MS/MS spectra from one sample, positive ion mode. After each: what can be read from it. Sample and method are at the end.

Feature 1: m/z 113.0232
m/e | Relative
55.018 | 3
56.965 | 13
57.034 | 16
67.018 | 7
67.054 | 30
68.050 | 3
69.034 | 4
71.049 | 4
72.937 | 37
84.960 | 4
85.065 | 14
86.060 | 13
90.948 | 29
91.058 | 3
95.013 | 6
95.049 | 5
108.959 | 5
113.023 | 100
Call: Best ion formula, uncertain: C5H5O3+. This spectrum alone may not be enough to confirm it. Much of the strong signal is not assigned to this ion. The spectrum may be mixed. Retention 232 s. Collision energy 40.

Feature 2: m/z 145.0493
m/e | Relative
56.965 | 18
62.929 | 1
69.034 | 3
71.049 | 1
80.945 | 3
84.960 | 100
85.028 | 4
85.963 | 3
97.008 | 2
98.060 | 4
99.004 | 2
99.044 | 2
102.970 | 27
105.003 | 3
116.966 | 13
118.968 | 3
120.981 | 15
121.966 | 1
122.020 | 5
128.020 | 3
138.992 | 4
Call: Best ion formula, uncertain: C6H9O4+. Much of the strong signal is not assigned to this ion. The spectrum may be mixed. Retention 227 s. Collision energy 40.

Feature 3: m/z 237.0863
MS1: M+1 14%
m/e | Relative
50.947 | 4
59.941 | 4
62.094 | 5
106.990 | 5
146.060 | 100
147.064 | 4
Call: Best ion formula, uncertain: C11H13N2O4+. Retention 237 s. Collision energy 40.
Candidates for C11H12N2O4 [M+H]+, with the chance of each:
- Formylkynurenine, NC(CC(=O)c1ccccc1NC=O)C(=O)O 0.30
- not listed 0.70
Peak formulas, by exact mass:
- 146.060 C9H8NO+ loss of C2H5NO3

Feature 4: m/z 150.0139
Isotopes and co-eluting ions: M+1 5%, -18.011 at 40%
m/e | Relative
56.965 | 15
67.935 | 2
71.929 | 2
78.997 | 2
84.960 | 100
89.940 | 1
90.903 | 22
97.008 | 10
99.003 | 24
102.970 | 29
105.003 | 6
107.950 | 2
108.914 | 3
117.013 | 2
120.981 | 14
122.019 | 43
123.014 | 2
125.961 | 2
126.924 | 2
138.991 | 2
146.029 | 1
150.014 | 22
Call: Likely inorganic or metal-containing ion. Retention 222 s. Collision energy 40.

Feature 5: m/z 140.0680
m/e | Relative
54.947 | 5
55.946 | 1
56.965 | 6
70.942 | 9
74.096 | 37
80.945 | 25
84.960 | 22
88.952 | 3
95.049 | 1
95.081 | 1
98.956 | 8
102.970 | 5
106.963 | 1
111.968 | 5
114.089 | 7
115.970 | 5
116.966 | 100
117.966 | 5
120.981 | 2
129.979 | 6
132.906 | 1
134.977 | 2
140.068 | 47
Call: Likely inorganic or metal-containing ion. The spectrum may be mixed. Retention 229 s. Collision energy 40.

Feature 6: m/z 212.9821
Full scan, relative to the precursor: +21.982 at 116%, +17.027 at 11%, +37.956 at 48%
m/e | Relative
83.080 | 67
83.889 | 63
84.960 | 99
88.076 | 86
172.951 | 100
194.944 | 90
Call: Likely inorganic or metal-containing ion. Retention 247 s. Collision energy 40.

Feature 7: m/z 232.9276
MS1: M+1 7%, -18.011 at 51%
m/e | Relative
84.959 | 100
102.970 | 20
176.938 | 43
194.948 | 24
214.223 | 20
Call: Likely inorganic or metal-containing ion. Retention 241 s. Collision energy 40.

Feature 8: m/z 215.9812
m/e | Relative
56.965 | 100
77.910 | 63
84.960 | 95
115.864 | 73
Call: Likely inorganic or metal-containing ion. Retention 254 s. Collision energy 40.

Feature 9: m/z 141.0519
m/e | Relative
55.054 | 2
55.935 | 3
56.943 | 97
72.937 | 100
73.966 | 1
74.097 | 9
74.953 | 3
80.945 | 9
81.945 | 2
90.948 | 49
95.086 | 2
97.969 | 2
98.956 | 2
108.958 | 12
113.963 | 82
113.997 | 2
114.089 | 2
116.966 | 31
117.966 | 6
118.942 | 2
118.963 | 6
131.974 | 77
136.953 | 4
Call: Likely inorganic or metal-containing ion. The spectrum may be mixed. Retention 245 s. Collision energy 40.

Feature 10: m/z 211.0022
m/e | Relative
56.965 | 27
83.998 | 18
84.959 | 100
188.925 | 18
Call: Likely inorganic or metal-containing ion. The spectrum may be mixed. Retention 220 s. Collision energy 40.

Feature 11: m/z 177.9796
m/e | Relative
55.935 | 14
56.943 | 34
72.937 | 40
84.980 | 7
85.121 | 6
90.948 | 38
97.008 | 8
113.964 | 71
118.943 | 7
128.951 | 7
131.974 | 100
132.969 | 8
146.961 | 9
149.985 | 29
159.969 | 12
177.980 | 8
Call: Likely inorganic or metal-containing ion. The spectrum may be mixed. Retention 217 s. Collision energy 40.

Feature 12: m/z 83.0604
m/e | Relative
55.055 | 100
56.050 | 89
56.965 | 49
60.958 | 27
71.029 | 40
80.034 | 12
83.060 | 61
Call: Ion formula C4H7N2+; adduct and structure open. A better scan would help confirm this. The spectrum may be mixed. Retention 225 s. Collision energy 40.

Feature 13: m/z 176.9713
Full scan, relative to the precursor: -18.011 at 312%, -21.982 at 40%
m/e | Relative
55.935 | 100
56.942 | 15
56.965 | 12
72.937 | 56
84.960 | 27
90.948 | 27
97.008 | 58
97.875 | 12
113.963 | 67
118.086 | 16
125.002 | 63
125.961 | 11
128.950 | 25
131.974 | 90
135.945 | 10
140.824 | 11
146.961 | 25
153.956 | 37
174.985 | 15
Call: Likely inorganic or metal-containing ion. Retention 231 s. Collision energy 40.

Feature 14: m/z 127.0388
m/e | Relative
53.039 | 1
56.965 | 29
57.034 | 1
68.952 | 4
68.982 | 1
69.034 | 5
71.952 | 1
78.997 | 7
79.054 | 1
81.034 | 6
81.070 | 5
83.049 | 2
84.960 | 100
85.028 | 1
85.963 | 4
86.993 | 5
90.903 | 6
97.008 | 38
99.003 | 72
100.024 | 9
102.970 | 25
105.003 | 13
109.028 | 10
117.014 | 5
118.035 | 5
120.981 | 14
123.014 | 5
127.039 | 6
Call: Ion formula C6H7O3+; adduct and structure open. Another ion of the same compound would help confirm this. Much of the strong signal is not assigned to this ion. The spectrum may be mixed. Retention 231 s. Collision energy 40.

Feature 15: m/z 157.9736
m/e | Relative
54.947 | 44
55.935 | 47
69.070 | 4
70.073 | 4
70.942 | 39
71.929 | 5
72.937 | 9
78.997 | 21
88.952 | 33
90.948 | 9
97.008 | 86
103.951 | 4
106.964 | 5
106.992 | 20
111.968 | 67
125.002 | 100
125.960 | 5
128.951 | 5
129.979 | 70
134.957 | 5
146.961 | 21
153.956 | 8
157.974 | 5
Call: Likely inorganic or metal-containing ion. The spectrum may be mixed. Retention 228 s. Collision energy 40.

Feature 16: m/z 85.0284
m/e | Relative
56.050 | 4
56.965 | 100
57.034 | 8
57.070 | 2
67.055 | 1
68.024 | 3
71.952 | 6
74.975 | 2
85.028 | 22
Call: Best ion formula, uncertain: C4H5O2+. This spectrum alone may not be enough to confirm it. Much of the strong signal is not assigned to this ion. The spectrum may be mixed. Retention 227 s. Collision energy 40.

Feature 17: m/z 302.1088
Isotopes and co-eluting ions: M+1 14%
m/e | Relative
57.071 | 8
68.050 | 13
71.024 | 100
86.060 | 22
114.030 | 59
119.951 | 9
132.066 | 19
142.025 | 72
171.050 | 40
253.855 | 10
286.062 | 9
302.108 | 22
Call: No confident formula. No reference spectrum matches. Retention 215 s. Collision energy 40.

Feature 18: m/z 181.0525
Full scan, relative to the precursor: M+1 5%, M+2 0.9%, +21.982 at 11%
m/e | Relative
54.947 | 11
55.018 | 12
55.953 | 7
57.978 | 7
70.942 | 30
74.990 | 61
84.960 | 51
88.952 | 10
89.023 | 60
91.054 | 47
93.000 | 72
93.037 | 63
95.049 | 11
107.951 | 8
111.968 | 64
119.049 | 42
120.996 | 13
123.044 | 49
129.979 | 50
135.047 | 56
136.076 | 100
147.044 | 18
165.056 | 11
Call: Mass differences fit CH2O2 to 135.047. No confident formula. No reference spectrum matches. Retention 214 s. Collision energy 40.

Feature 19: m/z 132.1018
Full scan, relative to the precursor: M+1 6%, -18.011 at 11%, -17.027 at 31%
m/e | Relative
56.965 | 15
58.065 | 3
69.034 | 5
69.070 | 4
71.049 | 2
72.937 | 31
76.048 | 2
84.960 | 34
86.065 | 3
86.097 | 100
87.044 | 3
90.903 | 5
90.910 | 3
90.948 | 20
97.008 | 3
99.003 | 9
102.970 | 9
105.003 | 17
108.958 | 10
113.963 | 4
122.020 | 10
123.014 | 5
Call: Ion formula C6H14NO2+; adduct and structure open. Much of the strong signal is not assigned to this ion. Retention 215 s. Collision energy 40.

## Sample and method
Organism or sample type: Canis lupus familiaris
Acquired on: Thermo Q Exactive Orbitrap
Material: serum
This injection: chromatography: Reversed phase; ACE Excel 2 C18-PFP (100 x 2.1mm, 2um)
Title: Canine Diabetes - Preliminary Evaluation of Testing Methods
